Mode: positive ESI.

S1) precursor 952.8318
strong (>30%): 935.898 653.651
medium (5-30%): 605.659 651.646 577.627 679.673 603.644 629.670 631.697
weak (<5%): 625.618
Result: Ion formula probably C61H110NO6+. This scan alone may not settle the call. Elutes at 71.3 min.

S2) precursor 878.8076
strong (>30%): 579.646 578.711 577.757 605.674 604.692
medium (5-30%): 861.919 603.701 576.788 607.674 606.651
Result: Composition C55H106NO6+; not identified further. What was isolated is the M+2 isotope of that ion. Elutes at 71.4 min.

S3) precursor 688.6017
strong (>30%): 123.117 [C9H15+] 109.101 [C8H13+] 95.085 [C7H11+] 97.101 [C7H13+] 137.133 [C10H17+] 165.164 [C12H21+] 151.148 [C11H19+] 111.117 [C8H15+]
medium (5-30%): 125.132 [C9H17+] 110.104
Result: Ion formula probably C47H78NO2+. Estimated probability 0.51. Elutes at 71.6 min.

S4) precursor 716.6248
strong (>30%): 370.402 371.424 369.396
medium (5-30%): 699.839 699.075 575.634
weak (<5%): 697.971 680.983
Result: Ion formula probably C49H80NO2+. What was isolated is the M+2 isotope of that ion. Elutes at 71.9 min.

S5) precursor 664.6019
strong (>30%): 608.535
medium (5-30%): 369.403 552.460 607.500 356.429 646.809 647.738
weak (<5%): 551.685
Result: Reads as inorganic or metal-containing ion. Estimated probability 0.65. Elutes at 72.0 min.

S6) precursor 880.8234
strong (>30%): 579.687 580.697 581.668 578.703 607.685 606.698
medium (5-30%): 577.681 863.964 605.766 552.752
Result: Ion formula probably C55H108NO6+. What was isolated is the M+2 isotope of that ion. Elutes at 72.1 min.

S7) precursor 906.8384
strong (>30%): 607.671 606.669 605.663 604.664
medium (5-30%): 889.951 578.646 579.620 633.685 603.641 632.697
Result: Ion formula probably C57H110NO6+. What was isolated is the M+2 isotope of that ion. Elutes at 72.1 min.

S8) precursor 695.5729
strong (>30%): 327.229 [C20H32NaO2+] 695.573 [precursor]
medium (5-30%): 328.233 369.352 [C27H45+]
weak (<5%): 161.133 147.117
Result: Probably CE 20:4, C47H76O2, as [M+Na]+. Estimated probability 0.80. Elutes at 72.2 min.

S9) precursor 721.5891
strong (>30%): 353.245 [C22H34NaO2+]
medium (5-30%): 184.073 721.589 [precursor] 369.351 [C27H45+] 161.132 [C12H17+] 147.117 [C11H15+] 149.132 [C11H17+] 135.117 [C10H15+] 95.085 [C7H11+] 109.101 [C8H13+]
Result: Tentatively the lipid CE 22:5 (C49H78O2, [M+Na]+). Estimated probability 0.63. Elutes at 72.5 min.

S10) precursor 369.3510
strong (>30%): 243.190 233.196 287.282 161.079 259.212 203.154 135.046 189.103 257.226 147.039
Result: Composition C27H45+; not identified further. This scan alone may not settle the call. Much of the strong signal is not assigned to this ion. Elutes at 72.5 min.

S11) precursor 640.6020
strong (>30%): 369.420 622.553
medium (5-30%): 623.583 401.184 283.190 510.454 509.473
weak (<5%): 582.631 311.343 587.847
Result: Ion formula probably C43H78NO2+. This scan alone may not settle the call. Much of the strong signal is not assigned to this ion. Elutes at 72.5 min.

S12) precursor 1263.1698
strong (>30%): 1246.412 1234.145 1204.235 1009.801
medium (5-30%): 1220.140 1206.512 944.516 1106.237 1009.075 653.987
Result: Ion formula probably C86H152NO4+. This ion alone may not settle the call. Much of the strong signal is not assigned to this ion. Elutes at 72.6 min.

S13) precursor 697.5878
strong (>30%): 697.589 [precursor] 329.245 [C20H34NaO2+]
medium (5-30%): 369.352 [C27H45+] 580.639
weak (<5%): 161.133 147.117 109.101 135.117 149.133 175.148
Result: Likely formula C47H78O2 ([M+Na]+, ion C47H78NaO2+). Likely class: Steroids and steroid derivatives. Estimated probability 0.95. Elutes at 72.8 min.

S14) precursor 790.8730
strong (>30%): 790.873 [precursor]
medium (5-30%): 534.598 [C37H76N+]
weak (<5%): 535.601 772.864 [C54H110N+ (H2O lost)] 184.074 773.868 538.592 [C36H76NO+] 562.629 [C39H80N+] 520.583 [C36H74N+] 506.566 [C35H72N+]
Result: [M+H]+ of C54H111NO; a weak lead is N,N-dioctadecyloctadecan-1-amine oxide, CCCCCCCCCCCCCCCCCC[N+]([O-])(CCCCCCCCCCCCCCCCCC)CCCCCCCCCCCCCCCCCC or something close to it. Estimated probability 0.60. Elutes at 72.9 min.
Ranked candidates for C54H111NO [M+H]+: N,N-dioctadecyloctadecan-1-amine oxide, CCCCCCCCCCCCCCCCCC[N+]([O-])(CCCCCCCCCCCCCCCCCC)CCCCCCCCCCCCCCCCCC 0.60; other 0.40

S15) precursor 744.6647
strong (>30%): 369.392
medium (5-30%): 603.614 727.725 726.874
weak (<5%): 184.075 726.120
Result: Ion formula probably C51H86NO2+. This scan alone may not settle the call. Much of the strong signal is not assigned to this ion. Elutes at 73.1 min.

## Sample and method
Sample origin: Homo sapiens
MS platform: LTQ Orbitrap Velos
Study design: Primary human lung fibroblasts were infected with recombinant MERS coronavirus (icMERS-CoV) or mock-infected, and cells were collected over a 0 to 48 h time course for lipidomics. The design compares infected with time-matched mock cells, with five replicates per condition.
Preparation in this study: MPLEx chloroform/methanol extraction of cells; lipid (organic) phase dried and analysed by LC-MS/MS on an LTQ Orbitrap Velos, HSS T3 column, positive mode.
Time: 36 h
Method: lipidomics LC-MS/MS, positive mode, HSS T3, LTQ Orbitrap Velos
Treatment: mock infection (no virus)
Material: primary lung fibroblasts
Study: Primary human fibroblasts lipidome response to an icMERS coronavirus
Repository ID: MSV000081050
